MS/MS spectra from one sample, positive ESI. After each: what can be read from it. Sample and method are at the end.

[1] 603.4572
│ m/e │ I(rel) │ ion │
│ 135.1113 │ 0.02 │  │
│ 243.2018 │ 0.01 │  │
│ 297.2764 │ 0.03 │  │
│ 301.1698 │ 0.02 │  │
│ 317.1687 │ 0.06 │  │
│ 317.2057 │ 0.02 │  │
│ 318.1782 │ 0.02 │  │
│ 319.1855 │ 1.00 │ C17H28NaO4+ │
│ 320.1879 │ 0.19 │  │
│ 321.1905 │ 0.02 │  │
│ 365.1321 │ 0.03 │  │
│ 412.3697 │ 0.01 │  │
│ 444.3546 │ 0.01 │  │
│ 496.3198 │ 0.01 │  │
│ 600.4492 │ 0.02 │  │
│ 601.4480 │ 0.05 │  │
│ 601.5049 │ 0.01 │  │
│ 603.4555 │ 0.21 │ precursor │
Call: Tentative composition C35H64NaO6+. RT = 11.0 min.
Possible structures for C35H64O6 [M+Na]+ (probability): Longifolicin, CCCCCCCCCCCCCCC(O)C1CCC(C(O)CCC(O)CCCCCCCC2=CC(C)OC2=O)O1: 0.04 | Murisolin, CCCCCCCCCCCCC(O)C1CCC(C(O)CCCCCCCCCCC(O)CC2=CC(C)OC2=O)O1: 0.04 | Corossoline, CCCCCCCCCCCCC(O)C1CCC(C(O)CCCCC(O)CCCCCCCC2=CC(C)OC2=O)O1: 0.03 | other: 0.89

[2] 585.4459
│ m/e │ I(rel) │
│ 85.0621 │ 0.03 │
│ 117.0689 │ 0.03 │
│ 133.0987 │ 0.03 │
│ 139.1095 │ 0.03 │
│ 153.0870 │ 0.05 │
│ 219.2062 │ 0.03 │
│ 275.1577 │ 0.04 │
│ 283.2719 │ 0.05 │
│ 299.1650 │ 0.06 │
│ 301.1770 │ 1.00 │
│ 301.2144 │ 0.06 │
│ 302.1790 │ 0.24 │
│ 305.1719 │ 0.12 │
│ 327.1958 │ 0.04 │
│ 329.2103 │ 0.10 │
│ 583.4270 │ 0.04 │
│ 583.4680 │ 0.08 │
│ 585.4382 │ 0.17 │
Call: Tentative composition C37H61O5+. A better scan would help confirm this. RT = 11.0 min

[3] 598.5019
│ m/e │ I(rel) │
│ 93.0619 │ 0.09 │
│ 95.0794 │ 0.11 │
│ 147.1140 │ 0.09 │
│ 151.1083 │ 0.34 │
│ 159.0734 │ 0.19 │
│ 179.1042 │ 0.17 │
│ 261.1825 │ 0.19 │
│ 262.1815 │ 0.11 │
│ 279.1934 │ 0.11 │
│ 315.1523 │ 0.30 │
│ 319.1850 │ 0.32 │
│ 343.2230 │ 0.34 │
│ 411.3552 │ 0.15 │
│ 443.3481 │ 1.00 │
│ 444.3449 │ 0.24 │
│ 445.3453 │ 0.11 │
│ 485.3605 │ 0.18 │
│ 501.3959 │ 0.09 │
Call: Unknown. RT = 11.0 min

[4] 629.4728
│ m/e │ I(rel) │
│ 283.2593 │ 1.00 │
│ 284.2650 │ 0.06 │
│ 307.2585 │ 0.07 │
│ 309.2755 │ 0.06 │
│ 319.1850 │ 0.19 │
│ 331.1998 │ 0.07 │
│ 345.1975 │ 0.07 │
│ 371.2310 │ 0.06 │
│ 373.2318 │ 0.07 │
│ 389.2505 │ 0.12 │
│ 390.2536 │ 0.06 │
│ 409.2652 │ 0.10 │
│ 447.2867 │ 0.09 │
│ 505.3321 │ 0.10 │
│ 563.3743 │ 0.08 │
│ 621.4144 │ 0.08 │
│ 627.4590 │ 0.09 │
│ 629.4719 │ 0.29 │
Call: Tentative composition C37H66NaO6+. A better scan would help confirm this. RT = 11.1 min

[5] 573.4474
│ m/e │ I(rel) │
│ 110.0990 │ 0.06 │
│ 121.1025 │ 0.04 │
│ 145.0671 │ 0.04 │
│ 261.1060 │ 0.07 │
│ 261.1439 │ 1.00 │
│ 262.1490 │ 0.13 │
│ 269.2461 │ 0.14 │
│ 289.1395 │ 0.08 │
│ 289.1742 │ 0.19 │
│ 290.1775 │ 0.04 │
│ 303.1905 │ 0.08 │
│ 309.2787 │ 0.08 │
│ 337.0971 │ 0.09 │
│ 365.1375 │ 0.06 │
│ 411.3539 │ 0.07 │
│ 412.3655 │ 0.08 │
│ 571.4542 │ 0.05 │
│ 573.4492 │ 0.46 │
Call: Tentative composition C36H61O5+. A better scan would help confirm this. Much of the strong signal is not assigned to this ion. RT = 11.1 min

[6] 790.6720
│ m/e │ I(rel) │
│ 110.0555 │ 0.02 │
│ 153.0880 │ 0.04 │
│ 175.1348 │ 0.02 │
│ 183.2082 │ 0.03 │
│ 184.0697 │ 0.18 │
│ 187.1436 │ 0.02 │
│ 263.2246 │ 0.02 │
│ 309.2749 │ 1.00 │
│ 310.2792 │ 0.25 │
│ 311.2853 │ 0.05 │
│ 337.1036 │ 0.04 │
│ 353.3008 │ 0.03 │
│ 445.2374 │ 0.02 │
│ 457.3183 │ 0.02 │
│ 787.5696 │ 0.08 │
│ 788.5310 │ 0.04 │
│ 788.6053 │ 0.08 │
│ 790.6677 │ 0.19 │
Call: Tentative composition C45H92NO9+. A better scan would help confirm this. Much of the strong signal is not assigned to this ion. RT = 11.1 min

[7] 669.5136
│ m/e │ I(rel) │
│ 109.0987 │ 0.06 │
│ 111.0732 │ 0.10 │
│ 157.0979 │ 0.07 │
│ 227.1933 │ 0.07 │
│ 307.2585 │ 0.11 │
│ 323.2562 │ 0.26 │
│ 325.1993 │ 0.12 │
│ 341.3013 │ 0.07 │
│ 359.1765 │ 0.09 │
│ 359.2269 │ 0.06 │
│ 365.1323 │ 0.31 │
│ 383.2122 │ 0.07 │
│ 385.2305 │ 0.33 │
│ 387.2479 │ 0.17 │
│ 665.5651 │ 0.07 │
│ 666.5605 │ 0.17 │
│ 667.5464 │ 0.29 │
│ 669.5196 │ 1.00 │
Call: Unassigned. RT = 11.1 min

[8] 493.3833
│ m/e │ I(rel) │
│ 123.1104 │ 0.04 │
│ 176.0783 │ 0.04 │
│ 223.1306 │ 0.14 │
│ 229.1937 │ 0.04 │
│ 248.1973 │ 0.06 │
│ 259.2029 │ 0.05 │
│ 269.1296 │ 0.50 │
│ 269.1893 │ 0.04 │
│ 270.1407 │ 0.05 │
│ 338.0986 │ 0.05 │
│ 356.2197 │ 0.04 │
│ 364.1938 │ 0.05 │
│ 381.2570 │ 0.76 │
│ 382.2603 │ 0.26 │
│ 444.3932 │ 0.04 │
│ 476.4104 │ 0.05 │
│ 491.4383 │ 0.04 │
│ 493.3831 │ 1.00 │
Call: Tentative composition C28H54NaO5+. A better scan would help confirm this. RT = 11.2 min

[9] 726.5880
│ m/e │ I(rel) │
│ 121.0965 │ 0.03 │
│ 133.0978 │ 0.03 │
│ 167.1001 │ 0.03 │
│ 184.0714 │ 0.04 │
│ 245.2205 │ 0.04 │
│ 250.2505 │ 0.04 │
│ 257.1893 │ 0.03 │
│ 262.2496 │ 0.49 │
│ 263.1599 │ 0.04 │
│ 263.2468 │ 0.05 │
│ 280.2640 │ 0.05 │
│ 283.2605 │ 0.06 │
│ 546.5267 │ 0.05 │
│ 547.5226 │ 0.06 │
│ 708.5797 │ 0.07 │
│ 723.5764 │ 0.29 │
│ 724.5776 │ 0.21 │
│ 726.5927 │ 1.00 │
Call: Tentative composition C42H80NO8+. RT = 11.2 min

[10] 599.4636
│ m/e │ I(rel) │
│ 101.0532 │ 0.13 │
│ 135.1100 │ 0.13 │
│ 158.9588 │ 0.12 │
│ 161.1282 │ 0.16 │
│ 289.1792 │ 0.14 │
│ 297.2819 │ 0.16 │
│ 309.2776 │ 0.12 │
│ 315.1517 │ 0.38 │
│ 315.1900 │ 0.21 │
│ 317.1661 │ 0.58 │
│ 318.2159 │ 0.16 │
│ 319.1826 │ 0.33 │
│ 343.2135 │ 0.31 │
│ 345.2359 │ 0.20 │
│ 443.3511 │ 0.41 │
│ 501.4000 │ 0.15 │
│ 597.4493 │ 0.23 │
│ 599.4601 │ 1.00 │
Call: Low-mass fragments fit 161.1282 C7H17N2O2+. RT = 11.2 min

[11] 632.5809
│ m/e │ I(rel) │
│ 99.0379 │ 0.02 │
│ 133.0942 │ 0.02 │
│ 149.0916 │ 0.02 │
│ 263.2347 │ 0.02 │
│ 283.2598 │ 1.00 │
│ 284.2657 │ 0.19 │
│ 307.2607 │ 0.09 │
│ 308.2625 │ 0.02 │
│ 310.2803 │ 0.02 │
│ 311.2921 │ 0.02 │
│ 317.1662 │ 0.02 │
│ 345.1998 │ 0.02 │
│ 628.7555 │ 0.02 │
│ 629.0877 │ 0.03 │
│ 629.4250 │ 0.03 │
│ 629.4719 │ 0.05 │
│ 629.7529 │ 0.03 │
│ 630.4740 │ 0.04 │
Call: Ion formula C37H78NO6+; adduct and structure open. A better scan would help confirm this. Much of the strong signal is not assigned to this ion. RT = 11.3 min

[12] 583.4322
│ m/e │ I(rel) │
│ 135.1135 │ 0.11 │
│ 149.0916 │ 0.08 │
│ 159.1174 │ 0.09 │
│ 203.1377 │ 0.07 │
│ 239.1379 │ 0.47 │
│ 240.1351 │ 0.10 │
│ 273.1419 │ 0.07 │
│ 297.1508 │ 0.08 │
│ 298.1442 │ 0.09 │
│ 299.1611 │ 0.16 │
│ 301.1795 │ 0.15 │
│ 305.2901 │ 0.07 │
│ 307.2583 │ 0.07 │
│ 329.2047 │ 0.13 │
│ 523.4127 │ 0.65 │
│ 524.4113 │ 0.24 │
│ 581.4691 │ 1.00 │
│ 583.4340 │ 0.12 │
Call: Neutral losses: C2H4O2 to 523.4127. Low-mass fragments fit 149.0916 C5H13N2O3+. RT = 11.4 min

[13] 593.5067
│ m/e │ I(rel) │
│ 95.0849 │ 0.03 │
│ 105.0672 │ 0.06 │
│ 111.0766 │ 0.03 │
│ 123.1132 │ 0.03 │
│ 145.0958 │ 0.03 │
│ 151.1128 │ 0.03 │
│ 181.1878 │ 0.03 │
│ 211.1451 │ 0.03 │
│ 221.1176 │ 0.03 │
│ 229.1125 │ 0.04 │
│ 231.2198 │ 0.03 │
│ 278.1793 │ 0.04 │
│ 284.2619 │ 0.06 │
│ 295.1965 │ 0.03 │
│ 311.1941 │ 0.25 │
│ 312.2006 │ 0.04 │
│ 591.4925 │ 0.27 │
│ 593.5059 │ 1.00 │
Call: Low-mass fragments fit 95.0849 C7H11+. RT = 11.4 min

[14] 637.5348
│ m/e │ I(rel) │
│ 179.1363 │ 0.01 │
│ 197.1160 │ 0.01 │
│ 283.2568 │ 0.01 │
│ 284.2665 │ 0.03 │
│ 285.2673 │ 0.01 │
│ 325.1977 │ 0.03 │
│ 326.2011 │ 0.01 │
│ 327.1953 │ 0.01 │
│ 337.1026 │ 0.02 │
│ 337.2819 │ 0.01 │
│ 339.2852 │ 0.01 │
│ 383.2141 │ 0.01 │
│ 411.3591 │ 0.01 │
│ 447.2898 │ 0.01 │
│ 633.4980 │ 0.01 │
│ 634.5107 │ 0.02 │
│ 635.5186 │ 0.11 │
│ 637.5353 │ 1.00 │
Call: Tentative composition C39H73O6+. A better scan would help confirm this. RT = 11.4 min

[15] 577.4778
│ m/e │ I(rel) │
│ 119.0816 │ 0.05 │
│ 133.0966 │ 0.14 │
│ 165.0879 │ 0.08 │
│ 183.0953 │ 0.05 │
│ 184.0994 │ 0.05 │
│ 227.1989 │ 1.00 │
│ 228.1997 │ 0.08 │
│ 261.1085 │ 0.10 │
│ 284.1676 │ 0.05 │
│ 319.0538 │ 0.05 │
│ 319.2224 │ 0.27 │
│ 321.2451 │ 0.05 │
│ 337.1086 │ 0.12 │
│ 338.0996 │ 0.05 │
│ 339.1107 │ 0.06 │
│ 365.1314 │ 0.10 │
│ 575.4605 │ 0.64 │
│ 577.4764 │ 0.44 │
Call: Low-mass fragments fit 133.0966 C5H13N2O2+. Tentative formulas, best first: C31H65N2O7+ 0.12. RT = 11.4 min

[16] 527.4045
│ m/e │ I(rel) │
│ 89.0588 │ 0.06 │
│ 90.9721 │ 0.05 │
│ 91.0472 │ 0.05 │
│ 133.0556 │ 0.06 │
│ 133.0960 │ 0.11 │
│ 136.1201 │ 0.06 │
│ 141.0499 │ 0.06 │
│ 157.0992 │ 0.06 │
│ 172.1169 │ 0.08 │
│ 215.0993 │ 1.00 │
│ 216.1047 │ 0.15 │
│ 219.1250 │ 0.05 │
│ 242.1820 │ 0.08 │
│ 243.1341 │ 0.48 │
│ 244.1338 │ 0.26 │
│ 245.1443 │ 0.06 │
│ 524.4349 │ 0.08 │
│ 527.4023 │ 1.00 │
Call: Tentative composition C29H55N2O6+. A better scan would help confirm this. RT = 11.4 min

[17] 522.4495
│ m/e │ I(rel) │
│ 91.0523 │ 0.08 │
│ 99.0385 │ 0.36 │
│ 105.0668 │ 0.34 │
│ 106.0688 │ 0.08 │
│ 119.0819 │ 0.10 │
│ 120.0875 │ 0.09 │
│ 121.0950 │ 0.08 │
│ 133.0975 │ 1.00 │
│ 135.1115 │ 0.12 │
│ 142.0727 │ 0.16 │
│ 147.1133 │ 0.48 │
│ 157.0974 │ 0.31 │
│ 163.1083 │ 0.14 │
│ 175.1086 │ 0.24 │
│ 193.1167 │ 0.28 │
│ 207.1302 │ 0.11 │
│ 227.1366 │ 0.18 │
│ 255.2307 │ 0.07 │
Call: Tentative composition C32H60NO4+. A better scan would help confirm this. Much of the strong signal is not assigned to this ion. RT = 11.4 min

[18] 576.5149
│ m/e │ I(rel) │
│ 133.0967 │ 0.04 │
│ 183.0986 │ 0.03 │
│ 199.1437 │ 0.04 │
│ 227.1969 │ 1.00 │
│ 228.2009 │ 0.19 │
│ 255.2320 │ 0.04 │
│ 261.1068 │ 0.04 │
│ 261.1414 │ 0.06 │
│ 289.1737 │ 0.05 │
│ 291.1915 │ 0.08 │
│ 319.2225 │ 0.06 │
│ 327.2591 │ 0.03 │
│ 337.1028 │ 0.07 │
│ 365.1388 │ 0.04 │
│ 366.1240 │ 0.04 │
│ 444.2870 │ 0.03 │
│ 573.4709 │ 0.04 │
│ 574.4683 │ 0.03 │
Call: Tentative composition C33H70NO6+. A better scan would help confirm this. Much of the strong signal is not assigned to this ion. RT = 11.5 min

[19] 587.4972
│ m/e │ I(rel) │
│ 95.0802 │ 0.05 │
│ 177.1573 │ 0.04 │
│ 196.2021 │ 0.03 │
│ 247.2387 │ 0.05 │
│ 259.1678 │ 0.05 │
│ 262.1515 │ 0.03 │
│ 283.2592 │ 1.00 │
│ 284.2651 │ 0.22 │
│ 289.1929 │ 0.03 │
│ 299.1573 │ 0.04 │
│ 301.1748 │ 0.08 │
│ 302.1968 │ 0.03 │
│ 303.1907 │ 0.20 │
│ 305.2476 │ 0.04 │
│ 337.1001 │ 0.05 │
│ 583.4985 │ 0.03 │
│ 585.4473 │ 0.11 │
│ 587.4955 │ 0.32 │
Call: Ion formula C36H68NaO4+; adduct and structure open. A better scan would help confirm this. Much of the strong signal is not assigned to this ion. RT = 11.5 min

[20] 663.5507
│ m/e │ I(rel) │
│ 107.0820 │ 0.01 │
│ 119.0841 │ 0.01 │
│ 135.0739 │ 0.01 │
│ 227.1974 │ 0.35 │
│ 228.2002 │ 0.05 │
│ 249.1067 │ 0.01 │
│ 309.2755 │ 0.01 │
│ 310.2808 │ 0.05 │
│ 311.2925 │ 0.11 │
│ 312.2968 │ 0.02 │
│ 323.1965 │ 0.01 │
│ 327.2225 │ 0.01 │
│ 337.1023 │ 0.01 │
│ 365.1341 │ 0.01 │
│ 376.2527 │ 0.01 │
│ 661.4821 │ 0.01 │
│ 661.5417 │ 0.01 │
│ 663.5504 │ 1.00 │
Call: Tentative composition C41H75O6+. A better scan would help confirm this. RT = 11.5 min

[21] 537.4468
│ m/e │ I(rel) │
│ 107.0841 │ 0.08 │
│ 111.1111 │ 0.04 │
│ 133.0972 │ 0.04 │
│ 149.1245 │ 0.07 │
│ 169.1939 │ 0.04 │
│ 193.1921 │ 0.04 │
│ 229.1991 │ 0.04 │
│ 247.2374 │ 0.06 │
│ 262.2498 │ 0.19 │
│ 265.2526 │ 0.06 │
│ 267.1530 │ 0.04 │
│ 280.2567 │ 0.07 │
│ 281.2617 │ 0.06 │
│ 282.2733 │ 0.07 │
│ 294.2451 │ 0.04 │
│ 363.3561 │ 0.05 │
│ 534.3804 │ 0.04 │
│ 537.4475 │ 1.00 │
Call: Ion formula C31H62NaO5+; adduct and structure open. This ion alone may not settle the call. RT = 11.6 min

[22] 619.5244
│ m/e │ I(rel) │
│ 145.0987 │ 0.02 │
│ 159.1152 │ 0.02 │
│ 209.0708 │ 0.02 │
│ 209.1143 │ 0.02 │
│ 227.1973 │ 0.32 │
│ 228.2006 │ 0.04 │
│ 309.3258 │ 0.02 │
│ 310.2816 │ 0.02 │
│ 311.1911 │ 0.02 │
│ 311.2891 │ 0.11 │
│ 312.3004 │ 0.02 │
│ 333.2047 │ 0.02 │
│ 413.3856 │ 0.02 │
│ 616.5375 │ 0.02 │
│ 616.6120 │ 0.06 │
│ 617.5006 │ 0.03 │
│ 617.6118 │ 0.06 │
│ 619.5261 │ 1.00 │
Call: Tentative composition C39H71O5+. A better scan would help confirm this. RT = 11.7 min

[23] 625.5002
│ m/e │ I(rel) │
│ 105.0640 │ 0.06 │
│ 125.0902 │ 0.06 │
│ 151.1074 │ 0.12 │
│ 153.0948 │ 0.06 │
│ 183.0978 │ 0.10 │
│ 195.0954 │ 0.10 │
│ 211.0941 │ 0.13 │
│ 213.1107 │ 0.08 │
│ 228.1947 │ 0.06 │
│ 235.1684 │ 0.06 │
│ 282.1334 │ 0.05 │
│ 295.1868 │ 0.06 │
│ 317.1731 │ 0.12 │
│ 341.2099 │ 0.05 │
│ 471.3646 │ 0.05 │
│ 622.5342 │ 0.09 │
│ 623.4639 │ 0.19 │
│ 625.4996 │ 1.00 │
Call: Tentative composition C35H70NaO7+. This ion alone may not settle the call. RT = 11.7 min

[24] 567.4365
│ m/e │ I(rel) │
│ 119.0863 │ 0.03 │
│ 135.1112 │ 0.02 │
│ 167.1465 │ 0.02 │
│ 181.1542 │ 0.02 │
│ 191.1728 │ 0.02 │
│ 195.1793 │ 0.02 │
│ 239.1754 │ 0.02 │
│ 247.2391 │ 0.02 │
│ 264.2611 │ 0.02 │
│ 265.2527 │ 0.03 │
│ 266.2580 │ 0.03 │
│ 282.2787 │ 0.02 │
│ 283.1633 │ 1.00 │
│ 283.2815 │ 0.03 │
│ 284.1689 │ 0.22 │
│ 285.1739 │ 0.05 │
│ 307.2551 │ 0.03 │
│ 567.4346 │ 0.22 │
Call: Tentative composition C37H59O4+. A better scan would help confirm this. Much of the strong signal is not assigned to this ion. RT = 11.7 min

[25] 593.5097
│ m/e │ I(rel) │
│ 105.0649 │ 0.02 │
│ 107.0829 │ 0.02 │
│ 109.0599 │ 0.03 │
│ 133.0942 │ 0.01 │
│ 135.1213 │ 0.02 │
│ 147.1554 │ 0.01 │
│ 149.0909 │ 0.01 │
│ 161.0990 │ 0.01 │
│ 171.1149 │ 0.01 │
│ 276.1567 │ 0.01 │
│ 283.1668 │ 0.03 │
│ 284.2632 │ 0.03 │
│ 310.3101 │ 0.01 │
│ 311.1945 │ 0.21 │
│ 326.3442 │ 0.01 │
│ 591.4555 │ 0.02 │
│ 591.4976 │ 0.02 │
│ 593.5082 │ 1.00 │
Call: Tentative composition C35H70NaO5+. This ion alone may not settle the call. RT = 11.7 min

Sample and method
Sample origin: Homo sapiens
Mass spectrometer: maXis
Study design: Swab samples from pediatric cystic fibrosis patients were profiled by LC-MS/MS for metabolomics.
Method: maXis LC-MS/MS
Clinical group: pediatric cystic fibrosis
Dataset: Pediatric CF samples
Tags: Cystic fibrosis, pediatric
